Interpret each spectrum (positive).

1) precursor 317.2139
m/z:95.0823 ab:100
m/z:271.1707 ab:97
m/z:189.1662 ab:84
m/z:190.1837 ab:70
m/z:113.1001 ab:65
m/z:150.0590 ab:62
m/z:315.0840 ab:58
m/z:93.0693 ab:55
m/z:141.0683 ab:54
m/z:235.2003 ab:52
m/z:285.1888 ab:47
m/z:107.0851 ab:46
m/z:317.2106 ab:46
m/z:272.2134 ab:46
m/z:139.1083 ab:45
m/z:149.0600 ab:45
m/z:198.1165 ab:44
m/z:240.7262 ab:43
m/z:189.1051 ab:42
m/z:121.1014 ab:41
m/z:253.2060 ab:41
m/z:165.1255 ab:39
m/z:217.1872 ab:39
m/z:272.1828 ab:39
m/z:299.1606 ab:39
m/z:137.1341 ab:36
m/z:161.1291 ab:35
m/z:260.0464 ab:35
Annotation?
Mass differences fit CH4O to 285.1888, C2H6O to 271.1707. Fragments with one fitting formula: 121.1014 C9H13+. No confident formula. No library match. Retention time: 5.7 min.

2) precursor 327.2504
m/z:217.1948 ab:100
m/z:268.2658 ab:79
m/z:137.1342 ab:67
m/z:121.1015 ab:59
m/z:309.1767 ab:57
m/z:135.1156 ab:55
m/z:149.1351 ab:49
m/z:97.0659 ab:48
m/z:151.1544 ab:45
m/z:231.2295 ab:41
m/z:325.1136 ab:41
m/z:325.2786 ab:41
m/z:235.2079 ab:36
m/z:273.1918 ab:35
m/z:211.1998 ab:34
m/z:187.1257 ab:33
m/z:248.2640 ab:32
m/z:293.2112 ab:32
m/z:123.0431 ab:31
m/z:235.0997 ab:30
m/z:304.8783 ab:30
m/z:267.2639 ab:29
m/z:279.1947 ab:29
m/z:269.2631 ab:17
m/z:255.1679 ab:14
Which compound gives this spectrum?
Fragments with one fitting formula: 121.1015 C9H13+, 97.0659 C6H9O+. No confident formula. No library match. Retention time: 5.6 min.

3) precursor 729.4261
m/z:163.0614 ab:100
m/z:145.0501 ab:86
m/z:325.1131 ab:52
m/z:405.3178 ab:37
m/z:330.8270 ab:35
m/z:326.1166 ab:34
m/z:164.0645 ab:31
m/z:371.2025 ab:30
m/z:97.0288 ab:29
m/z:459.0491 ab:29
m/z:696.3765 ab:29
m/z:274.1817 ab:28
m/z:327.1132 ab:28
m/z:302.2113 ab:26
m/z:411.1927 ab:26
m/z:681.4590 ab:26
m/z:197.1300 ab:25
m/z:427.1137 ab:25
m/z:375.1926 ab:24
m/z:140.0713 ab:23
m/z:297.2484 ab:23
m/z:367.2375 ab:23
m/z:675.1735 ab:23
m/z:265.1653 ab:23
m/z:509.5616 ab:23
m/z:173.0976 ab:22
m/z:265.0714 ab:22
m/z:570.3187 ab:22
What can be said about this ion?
Mass differences fit C12H20O10 to 405.3178. No confident formula. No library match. Retention time: 5.7 min.

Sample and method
Organism or sample type: Homo sapiens
Instrument: maXis
Run details: treatment: common beauty products applied; method: C18 positive ESI, maXis Q-TOF; time: week 5.5; clinical group: healthy; material: skin swab, Face
Data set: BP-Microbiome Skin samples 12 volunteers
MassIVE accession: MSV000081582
